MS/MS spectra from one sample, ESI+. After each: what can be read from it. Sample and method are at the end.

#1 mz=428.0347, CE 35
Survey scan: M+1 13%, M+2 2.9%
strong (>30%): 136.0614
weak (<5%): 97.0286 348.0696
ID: [M+H]+ of C10H15N5O10P2; best candidate, uncertain: Adenosine 5'-diphosphate, Nc1ncnc2c1ncn2C1OC(COP(=O)(O)OP(=O)(O)O)C(O)C1O. Class: Purine nucleotides. Confidence 0.69. It comes off at 535 s.
Ranked candidates for C10H15N5O10P2 [M+H]+: Adenosine 5'-diphosphate, Nc1ncnc2c1ncn2C1OC(COP(=O)(O)OP(=O)(O)O)C(O)C1O 69%; Adenosine 3',5'-diphosphate, Nc1ncnc2c1ncn2C1OC(COP(=O)(O)O)C(OP(=O)(O)O)C1O 5%; not listed 26%
Annotated peaks: 136.0614 = C5H6N5+

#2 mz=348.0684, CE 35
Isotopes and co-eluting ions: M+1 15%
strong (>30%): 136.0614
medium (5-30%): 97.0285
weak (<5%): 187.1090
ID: [M+H]+ of C10H14N5O7P; best candidate, uncertain: adenosine 5'-monophosphate, Nc1ncnc2c1ncn2C1OC(COP(=O)(O)O)C(O)C1O. Confidence 0.55. It comes off at 540 s.
Ranked candidates for C10H14N5O7P [M+H]+: adenosine 5'-monophosphate, Nc1ncnc2c1ncn2C1OC(COP(=O)(O)O)C(O)C1O 55%; 2'-Adenylic acid, Nc1ncnc2c1ncn2C1OC(CO)C(O)C1OP(=O)(O)O 4%; not listed 41%
Annotated peaks: 97.0285 = C5H5O2+; 136.0614 = C5H6N5+

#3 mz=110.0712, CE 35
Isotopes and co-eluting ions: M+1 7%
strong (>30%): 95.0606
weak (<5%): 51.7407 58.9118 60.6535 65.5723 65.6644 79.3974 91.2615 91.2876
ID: Composition C5H8N3+; not identified further. A better scan would help confirm this. It comes off at 541 s.

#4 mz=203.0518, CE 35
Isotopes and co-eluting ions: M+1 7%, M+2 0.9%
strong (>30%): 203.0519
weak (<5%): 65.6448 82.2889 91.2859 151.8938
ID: Tentative composition C6H12NaO6+. This ion alone may not settle the call. It comes off at 541 s.

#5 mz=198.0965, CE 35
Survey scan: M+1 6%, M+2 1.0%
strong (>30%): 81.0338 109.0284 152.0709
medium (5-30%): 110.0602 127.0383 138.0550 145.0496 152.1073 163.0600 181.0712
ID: Likely myo-Inositol, OC1C(O)C(O)C(O)C(O)C1O or a close isomer (C6H12O6, [M+NH4]+). Confidence 0.86. It comes off at 544 s.
Ranked candidates for C6H12O6 [M+NH4]+: myo-Inositol, OC1C(O)C(O)C(O)C(O)C1O 86%; not listed 14%
Annotated peaks: 81.0338 = C5H5O+; 109.0284 = C6H5O2+; 127.0383 = C6H7O3+; 145.0496 = C6H9O4+; 163.0600 = C6H11O5+; 181.0712 = C6H13O6+

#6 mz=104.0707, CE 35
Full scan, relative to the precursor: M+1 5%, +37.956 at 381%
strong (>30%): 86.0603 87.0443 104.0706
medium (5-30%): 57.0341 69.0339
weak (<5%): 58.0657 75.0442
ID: Likely gamma-Aminobutyric acid, NCCCC(=O)O (C4H9NO2, [M+H]+). Confidence 0.73. It comes off at 546 s.
Ranked candidates for C4H9NO2 [M+H]+: gamma-Aminobutyric acid, NCCCC(=O)O 73%; not listed 27%
Annotated peaks: 57.0341 = C3H5O+; 58.0657 = C3H8N+; 69.0339 = C4H5O+; 86.0603 = C4H8NO+; 87.0443 = C4H7O2+; 104.0706 = C4H10NO2+ (precursor)

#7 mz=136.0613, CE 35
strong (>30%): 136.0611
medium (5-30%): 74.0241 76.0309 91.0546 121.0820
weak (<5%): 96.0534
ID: Tentative composition C5H6N5+. The spectrum may be mixed. It comes off at 547 s.

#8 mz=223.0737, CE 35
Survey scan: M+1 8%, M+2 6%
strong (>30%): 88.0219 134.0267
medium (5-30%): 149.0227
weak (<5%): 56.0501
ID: Likely Cystathionine, NC(CCSCC(N)C(=O)O)C(=O)O (C7H14N2O4S, [M+H]+). Class: Carboxylic acids and derivatives. Confidence 0.87. It comes off at 550 s.
Ranked candidates for C7H14N2O4S [M+H]+: Cystathionine, NC(CCSCC(N)C(=O)O)C(=O)O 87%; not listed 13%
Annotated peaks: 88.0219 = C3H6NS+; 134.0267 = C4H8NO2S+

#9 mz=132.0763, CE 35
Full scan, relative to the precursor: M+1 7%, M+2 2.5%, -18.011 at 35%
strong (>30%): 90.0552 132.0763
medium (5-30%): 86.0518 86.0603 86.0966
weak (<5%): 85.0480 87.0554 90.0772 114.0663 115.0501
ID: [M+H]+ of C4H9N3O2; best candidate, uncertain: Creatine, CN(CC(=O)O)C(=N)N. Class: Carboxylic acids and derivatives. Confidence 0.68. It comes off at 553 s.
Ranked candidates for C4H9N3O2 [M+H]+: Creatine, CN(CC(=O)O)C(=N)N 68%; not listed 32%
Annotated peaks: 90.0552 = C3H8NO2+; 132.0763 = C4H10N3O2+ (precursor)

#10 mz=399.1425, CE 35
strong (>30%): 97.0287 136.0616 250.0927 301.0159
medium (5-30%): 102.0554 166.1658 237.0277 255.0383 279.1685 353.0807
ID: Fragments with one fitting formula: 102.0554 C4H8NO2+, 97.0287 C5H5O2+. No formula scored well. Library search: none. It comes off at 553 s.

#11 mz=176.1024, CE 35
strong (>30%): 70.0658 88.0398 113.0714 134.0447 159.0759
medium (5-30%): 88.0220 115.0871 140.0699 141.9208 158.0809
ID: Likely Citrulline, NC(=O)NCCCC(N)C(=O)O (C6H13N3O3, [M+H]+). Class: Carboxylic acids and derivatives. Confidence 0.73. The spectrum may be mixed. It comes off at 556 s.
Ranked candidates for C6H13N3O3 [M+H]+: Citrulline, NC(=O)NCCCC(N)C(=O)O 73%; not listed 27%
Annotated peaks: 70.0658 = C4H8N+; 88.0398 = C3H6NO2+; 113.0714 = C5H9N2O+; 115.0871 = C5H11N2O+; 159.0759 = C6H11N2O3+

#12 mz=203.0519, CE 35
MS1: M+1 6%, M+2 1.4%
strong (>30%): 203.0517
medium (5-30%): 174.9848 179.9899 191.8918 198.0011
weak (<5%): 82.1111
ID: Tentative composition C6H12NaO6+. This ion alone may not settle the call. It comes off at 562 s.

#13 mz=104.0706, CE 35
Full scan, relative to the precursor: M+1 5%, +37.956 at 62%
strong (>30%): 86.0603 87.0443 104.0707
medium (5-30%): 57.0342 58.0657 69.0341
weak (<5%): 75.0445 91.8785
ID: Likely gamma-Aminobutyric acid, NCCCC(=O)O (C4H9NO2, [M+H]+). Confidence 0.72. It comes off at 568 s.
Ranked candidates for C4H9NO2 [M+H]+: gamma-Aminobutyric acid, NCCCC(=O)O 72%; not listed 28%
Annotated peaks: 57.0342 = C3H5O+; 58.0657 = C3H8N+; 69.0341 = C4H5O+; 86.0603 = C4H8NO+; 87.0443 = C4H7O2+; 104.0707 = C4H10NO2+ (precursor)

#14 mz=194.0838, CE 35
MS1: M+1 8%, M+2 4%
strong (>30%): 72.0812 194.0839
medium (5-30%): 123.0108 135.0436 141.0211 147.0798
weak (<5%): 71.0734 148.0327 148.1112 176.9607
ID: Tentative composition C7H16NO3S+. Confidence 0.77. It comes off at 568 s.
Annotated peaks: 72.0812 = C4H10N+; 123.0108 = C3H7O3S+; 194.0839 = C7H16NO3S+ (precursor)

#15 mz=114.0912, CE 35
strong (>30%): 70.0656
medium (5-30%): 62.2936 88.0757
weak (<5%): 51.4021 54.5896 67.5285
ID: Ion C6H12NO+, likely [M+H]+ of C6H11NO; structure open. Confidence 0.85. The spectrum may be mixed. It comes off at 569 s.
Ranked candidates for C6H13NO2 [M+H-H2O]+: 4-(2-Hydroxyethyl)morpholine, OCCN1CCOCC1 16%; not listed 84%
Annotated peaks: 70.0656 = C4H8N+; 88.0757 = C4H10NO+

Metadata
Sample origin: Mus musculus
Acquired on: Thermo Q Exactive Orbitrap
Study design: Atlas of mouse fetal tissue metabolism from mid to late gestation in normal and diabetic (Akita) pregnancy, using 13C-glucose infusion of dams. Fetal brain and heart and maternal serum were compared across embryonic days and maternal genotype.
Material: fetal brain
Time: embryonic day 18
Treatment: 13C-glucose infusion of dam for 3 hours
Health: normal pregnancy (euglycemic)
Genotype: wild type dam
Title: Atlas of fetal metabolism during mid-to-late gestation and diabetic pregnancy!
